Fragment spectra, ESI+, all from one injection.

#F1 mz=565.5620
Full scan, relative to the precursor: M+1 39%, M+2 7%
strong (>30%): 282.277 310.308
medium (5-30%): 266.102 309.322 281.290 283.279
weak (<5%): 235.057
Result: [M+H]+ of C36H72N2O2; probably N-[2-(hexadecanoylamino)ethyl]octadecanamide, CCCCCCCCCCCCCCCCCC(=O)NCCNC(=O)CCCCCCCCCCCCCCC or a near isomer. (p = 0.71). It comes off at 0.4 min. CE 43.
Chance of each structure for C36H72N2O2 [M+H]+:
- N-[2-(hexadecanoylamino)ethyl]octadecanamide, CCCCCCCCCCCCCCCCCC(=O)NCCNC(=O)CCCCCCCCCCCCCCC: 0.71
- other: 0.29

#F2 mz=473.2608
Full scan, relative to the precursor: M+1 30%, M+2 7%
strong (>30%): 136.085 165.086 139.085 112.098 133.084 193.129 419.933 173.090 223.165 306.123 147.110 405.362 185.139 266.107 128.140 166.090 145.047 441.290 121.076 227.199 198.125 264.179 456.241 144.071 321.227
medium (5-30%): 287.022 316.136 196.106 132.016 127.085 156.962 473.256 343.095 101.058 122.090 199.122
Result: By mass alone: 173.090 C7H13N2O3+, 139.085 C7H11N2O+, 136.085 C7H10N3+. It comes off at 0.2 min. CE 35.4.

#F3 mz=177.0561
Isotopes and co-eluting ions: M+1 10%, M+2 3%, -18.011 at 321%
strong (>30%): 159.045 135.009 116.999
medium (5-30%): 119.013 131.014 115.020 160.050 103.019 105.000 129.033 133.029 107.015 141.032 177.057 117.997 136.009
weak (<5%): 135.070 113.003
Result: Reads as aluminium adduct ion (AlC5H12NO4+). (p = 0.73). It comes off at 0.1 min. CE 11.7.

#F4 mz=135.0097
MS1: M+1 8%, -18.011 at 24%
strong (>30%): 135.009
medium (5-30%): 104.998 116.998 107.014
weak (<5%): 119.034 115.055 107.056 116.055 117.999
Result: Losses from the precursor: CO to 107.014, CH2O to 104.998. It comes off at 0.4 min. CE 8.

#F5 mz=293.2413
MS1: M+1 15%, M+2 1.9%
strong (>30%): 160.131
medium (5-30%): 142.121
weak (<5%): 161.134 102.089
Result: Fragment formulas: 160.131 C8H18NO2+, 142.121 C8H16NO+. [M+H]+ of C14H32N2O4; best candidate, uncertain: Edetol, CC(O)CN(CCN(CC(C)O)CC(C)O)CC(C)O. Class: Organonitrogen compounds. (p = 0.53). It comes off at 0.1 min. CE 21.
Chance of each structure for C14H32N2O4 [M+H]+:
- Edetol, CC(O)CN(CCN(CC(C)O)CC(C)O)CC(C)O: 0.53
- other: 0.47

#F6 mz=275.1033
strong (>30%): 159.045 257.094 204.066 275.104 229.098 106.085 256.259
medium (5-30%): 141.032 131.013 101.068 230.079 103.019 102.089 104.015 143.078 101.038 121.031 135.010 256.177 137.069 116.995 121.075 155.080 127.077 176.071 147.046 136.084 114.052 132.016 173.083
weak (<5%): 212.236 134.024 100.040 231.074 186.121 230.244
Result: Losses from the precursor: CH2O2 to 229.098. By mass alone: 137.069 C7H9N2O+, 106.085 C4H12NO2+, 101.038 C8H5+. It comes off at 0.2 min. CE 20.

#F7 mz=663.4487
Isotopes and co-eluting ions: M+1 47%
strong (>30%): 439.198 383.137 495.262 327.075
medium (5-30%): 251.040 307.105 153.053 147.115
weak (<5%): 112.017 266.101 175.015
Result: Main product ions: 439.198 C26H32O4P+, 383.137 C22H24O4P+, 327.075 C18H16O4P+, 147.115 C11H15+. [M+H]+ of C42H63O4P; probably Tris(2,4-di-tert-butylphenyl)phosphate, CC(C)(C)c1ccc(OP(=O)(Oc2ccc(C(C)(C)C)cc2C(C)(C)C)Oc2ccc(C(C)(C)C)cc2C(C)(C)C)c(C(C)(C)C)c1 or a near isomer. Class: Organic phosphoric acids and derivatives. (p = 0.79). It comes off at 0.1 min. CE 51.
Chance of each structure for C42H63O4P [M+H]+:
- Tris(2,4-di-tert-butylphenyl)phosphate, CC(C)(C)c1ccc(OP(=O)(Oc2ccc(C(C)(C)C)cc2C(C)(C)C)Oc2ccc(C(C)(C)C)cc2C(C)(C)C)c(C(C)(C)C)c1: 0.41
- tris(3,5-ditert-butylphenyl) phosphate, CC(C)(C)c1cc(OP(=O)(Oc2cc(C(C)(C)C)cc(C(C)(C)C)c2)Oc2cc(C(C)(C)C)cc(C(C)(C)C)c2)cc(C(C)(C)C)c1: 0.03
- other: 0.56

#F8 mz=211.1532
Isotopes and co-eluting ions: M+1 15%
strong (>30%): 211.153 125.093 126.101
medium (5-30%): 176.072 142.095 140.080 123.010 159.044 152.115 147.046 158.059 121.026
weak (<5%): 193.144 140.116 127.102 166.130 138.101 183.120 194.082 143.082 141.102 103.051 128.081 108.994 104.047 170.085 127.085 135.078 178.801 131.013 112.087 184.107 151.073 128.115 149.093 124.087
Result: By mass alone: 140.080 C6H10N3O+, 138.101 C7H12N3+, 126.101 C6H12N3+. It comes off at 0.3 min. CE 14.

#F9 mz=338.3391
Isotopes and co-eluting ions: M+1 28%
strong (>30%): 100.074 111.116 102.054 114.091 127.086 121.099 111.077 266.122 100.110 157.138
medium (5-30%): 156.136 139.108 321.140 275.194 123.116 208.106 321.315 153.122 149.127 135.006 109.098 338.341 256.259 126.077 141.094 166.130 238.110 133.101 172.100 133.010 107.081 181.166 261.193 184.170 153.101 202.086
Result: Tentative composition C22H44NO+. Much of the strong signal is not assigned to this ion. It comes off at 0.2 min. CE 24.6.

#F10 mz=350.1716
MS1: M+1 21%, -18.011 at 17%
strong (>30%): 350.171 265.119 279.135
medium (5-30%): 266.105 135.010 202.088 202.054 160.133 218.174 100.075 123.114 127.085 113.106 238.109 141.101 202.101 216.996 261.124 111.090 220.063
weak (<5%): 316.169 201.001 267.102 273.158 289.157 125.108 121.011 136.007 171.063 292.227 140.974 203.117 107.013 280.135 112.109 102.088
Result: Formula candidates: C14H28N3O5S+ (score 0.33, explains 58%). By mass alone: 141.101 C7H13N2O+, 113.106 C6H13N2+, 100.075 C5H10NO+. It comes off at 0.3 min. CE 26.

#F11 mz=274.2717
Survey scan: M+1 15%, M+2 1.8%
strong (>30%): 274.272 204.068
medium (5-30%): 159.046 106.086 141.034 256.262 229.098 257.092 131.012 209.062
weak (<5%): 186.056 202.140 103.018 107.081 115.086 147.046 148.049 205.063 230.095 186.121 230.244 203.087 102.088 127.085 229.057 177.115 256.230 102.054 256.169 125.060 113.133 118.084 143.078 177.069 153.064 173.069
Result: Fragment formulas: 118.084 C5H12NO2+, 106.086 C4H12NO2+. Likely formula C16H35NO2 ([M+H]+, ion C16H36NO2+). It comes off at 0.3 min. CE 19.

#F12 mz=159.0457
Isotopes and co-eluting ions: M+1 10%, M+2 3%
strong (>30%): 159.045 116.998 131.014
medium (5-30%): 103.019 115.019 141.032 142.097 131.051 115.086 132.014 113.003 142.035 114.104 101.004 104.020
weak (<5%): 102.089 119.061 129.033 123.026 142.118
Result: Losses from the precursor: CO to 131.051, C2H4 to 131.014, C3H6 to 116.998, C2H6O to 113.003. It comes off at 0.1 min. CE 10.

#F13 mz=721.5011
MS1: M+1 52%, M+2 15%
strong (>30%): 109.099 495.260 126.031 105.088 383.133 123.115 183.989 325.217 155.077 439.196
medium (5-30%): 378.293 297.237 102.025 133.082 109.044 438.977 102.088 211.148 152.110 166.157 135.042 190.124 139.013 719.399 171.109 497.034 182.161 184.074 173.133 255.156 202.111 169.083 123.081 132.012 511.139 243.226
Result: By mass alone: 166.157 C11H20N+, 139.013 C5H3N2O3+, 123.115 C9H15+. It comes off at 0.2 min. CE 55.

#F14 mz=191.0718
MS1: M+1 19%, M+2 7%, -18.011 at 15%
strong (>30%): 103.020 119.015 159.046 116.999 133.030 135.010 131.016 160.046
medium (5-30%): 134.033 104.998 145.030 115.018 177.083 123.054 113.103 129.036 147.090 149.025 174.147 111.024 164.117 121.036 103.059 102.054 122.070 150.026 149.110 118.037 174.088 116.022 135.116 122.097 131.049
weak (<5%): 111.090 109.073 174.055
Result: Formula candidates: C8H15O3S+ (score 0.59, explains 58%). If C8H15O3S+: peaks explained: 119.015 C4H7O2S+, 103.020 C4H7OS+. Losses from the precursor: CH4O to 159.046, C2H6O to 145.030, C4H8 to 135.010. It comes off at 0.3 min. CE 13.

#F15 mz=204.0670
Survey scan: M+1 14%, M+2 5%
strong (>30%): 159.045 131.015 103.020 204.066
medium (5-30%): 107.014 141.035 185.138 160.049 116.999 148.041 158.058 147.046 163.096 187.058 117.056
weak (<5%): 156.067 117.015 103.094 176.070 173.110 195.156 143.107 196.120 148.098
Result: Losses from the precursor: CH3NO to 159.045. It comes off at 0.4 min. CE 14.

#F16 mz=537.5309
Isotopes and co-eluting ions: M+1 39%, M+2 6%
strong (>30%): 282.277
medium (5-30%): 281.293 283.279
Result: Fragments: 282.277 C18H36NO+, 281.293 C18H37N2+. [M+H]+ of C34H68N2O2; a weak lead is N-[2-(hexadecanoylamino)ethyl]hexadecanamide, CCCCCCCCCCCCCCCC(=O)NCCNC(=O)CCCCCCCCCCCCCCC or something close to it. Class: Fatty Acyls. (p = 0.66). It comes off at 0.2 min. CE 41.
Chance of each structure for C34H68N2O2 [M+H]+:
- N-[2-(hexadecanoylamino)ethyl]hexadecanamide, CCCCCCCCCCCCCCCC(=O)NCCNC(=O)CCCCCCCCCCCCCCC: 0.66
- other: 0.34

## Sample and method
Sample origin: Homo sapiens
Mass spectrometer: Agilent 6550 QTOF
Method: HILIC positive mode
Material: follicular fluid
Sample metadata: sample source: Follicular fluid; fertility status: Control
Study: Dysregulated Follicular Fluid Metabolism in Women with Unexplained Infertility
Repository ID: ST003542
